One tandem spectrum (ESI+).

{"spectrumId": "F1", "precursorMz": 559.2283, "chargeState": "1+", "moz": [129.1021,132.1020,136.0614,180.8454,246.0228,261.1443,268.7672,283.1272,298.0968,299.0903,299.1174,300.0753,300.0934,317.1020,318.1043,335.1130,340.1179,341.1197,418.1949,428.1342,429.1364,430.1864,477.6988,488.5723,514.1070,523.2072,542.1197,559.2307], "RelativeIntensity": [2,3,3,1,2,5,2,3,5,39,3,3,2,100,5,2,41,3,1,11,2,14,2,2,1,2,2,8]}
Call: Mass differences fit C5H7NO3 to 430.1864. Ranked ion formulas (unconfirmed): C28H35N2O10+, score 0.22. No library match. Retention time: 1.0 min.

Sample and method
Source: Streptomyces sp.
Instrument: Q Exactive
Study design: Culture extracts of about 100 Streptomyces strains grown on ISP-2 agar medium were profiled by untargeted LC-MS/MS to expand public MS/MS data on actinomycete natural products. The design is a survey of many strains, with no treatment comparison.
Material: culture extract
Extract: methanol
Method: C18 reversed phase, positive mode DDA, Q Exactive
Time: 14 days
Medium: ISP-2 agar
Title: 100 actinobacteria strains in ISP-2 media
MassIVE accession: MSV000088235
